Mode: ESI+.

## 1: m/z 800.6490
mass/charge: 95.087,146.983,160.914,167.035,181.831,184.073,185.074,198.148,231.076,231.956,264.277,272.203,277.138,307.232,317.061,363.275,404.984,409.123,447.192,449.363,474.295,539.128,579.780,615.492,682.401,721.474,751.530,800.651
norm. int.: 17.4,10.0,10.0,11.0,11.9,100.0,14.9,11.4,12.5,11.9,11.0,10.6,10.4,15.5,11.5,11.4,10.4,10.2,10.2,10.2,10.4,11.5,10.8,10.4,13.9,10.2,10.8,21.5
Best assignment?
Best ion formula, uncertain: C46H91NO7P+. This ion alone may not settle the call. Eluted at 8.5 min.

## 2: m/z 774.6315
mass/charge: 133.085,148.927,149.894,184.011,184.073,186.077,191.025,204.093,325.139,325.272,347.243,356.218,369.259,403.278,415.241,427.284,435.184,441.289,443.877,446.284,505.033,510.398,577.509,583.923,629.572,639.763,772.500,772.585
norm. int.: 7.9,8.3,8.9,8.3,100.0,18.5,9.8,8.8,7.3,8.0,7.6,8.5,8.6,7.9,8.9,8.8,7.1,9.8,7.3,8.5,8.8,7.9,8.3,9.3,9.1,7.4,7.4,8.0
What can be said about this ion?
A weak lead: PC O-36:1, C44H88NO7P, [M+H]+. This scan alone may not settle the call. Estimated probability 0.62. Eluted at 8.4 min.
Fragment ions: 325.139 C13H26O7P+; 325.272 C20H37O3+; 356.218 C15H35NO6P+; 427.284 C20H44O7P+

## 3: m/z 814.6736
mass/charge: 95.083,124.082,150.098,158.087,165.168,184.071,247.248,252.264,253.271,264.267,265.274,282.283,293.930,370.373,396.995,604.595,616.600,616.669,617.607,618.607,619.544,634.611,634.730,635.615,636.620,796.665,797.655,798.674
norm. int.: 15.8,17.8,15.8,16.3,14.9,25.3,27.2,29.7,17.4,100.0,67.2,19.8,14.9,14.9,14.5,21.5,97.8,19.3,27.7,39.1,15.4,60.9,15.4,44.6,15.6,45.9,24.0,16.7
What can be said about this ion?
Probably HexCer 41:1;O3, C47H91NO9, as [M+H]+. Estimated probability 0.74. Eluted at 11.5 min.
Fragment ions: 264.267 C18H34N+; 604.595 C44H76+•; 616.600 C41H78NO2+; 618.607 C45H78+•; 634.611 C41H80NO3+; 635.615 C45H79O+; 796.665 C47H90NO8+ loss of H2O; 797.655 C47H89O9+ loss of NH3

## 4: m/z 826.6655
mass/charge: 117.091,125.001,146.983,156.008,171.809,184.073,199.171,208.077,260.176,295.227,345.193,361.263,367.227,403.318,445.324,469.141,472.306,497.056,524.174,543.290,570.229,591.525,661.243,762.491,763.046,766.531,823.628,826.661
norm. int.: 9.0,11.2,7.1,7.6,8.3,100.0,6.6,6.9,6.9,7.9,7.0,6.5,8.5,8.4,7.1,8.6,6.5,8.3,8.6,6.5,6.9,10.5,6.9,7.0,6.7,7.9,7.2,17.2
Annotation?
A weak lead: PC O-40:3, C48H92NO7P, [M+H]+. This scan alone may not settle the call. Estimated probability 0.53. Eluted at 9.4 min.
Fragment ions: 117.091 C6H13O2+; 125.001 C2H6O4P+; 146.983 C4H4O4P+; 208.077 C14H10NO+; 295.227 C18H31O3+; 403.318 C26H43O3+; 826.661 C48H93NO7P+ (precursor)

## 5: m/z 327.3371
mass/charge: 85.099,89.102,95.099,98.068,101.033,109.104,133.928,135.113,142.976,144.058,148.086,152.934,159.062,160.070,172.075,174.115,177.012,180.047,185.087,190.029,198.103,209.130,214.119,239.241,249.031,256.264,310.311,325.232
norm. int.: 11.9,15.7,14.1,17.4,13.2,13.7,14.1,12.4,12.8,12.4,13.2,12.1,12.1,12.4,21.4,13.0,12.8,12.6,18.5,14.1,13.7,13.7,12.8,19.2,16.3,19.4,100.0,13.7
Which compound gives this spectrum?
Best ion formula, uncertain: C20H43N2O+. Some main peaks are unassigned, so the spectrum may be mixed. Eluted at 6.8 min.

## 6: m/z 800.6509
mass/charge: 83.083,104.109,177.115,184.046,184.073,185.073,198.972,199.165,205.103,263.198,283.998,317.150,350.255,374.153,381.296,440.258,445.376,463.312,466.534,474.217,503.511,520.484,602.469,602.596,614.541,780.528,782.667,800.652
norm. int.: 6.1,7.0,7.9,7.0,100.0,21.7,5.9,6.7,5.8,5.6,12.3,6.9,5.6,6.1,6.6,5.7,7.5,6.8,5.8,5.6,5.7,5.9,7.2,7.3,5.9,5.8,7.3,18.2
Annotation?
Probably PC O-38:2, C46H90NO7P, as [M+H]+. Estimated probability 0.70. Eluted at 10.3 min.
Fragment ions: 317.150 C15H26O5P+; 466.534 C32H68N+; 520.484 C30H67NO3P+; 800.652 C46H91NO7P+ (precursor)

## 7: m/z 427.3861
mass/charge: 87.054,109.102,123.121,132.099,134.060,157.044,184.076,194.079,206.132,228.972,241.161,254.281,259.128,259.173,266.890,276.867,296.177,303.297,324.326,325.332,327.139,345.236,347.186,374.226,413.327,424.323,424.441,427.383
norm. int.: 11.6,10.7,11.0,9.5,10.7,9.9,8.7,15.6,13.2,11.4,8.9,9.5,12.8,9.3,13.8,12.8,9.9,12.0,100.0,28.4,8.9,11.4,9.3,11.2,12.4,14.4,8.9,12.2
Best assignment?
Best ion formula, uncertain: C25H51N2O3+. This scan alone may not settle the call. Eluted at 8.1 min.

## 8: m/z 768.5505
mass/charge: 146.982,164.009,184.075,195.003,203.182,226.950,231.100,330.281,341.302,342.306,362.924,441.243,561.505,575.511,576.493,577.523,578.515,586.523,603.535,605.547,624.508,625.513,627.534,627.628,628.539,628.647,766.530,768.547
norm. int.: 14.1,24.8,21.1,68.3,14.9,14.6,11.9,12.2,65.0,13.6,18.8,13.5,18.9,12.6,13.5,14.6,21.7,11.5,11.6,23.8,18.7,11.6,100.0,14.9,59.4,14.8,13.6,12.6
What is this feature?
Best ion formula, uncertain: C43H79NO8P+. Estimated probability 0.81. Eluted at 13.2 min.
Fragment ions: 164.009 C4H7NO4P+; 341.302 C21H41O3+; 577.523 C40H67NO+•; 578.515 C36H68NO4+; 603.535 C39H71O4+; 605.547 C39H73O4+; 624.508 C37H71NO4P+; 627.534 C41H71O4+; 628.539 C37H75NO4P+; 768.547 C43H79NO8P+ (precursor)

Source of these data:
Organism: Pseudomonas aeruginosa
Mass spectrometer: maXis
Study design: Pseudomonas aeruginosa strains were grown as cultures with or without bicarbonate, and the agar medium was sampled at positions through its depth and width (3D sectioning) for metabolomics. The design compares several strains (PAO1, PA14, and two cystic fibrosis isolates) with and without bicarbonate, along with medium controls.
Treatment: no bicarbonate (control)
Strain: PACF09
Dataset: Bicarbonate and Pseudomonas 3D
Keywords: 3D Microbial culture
Repository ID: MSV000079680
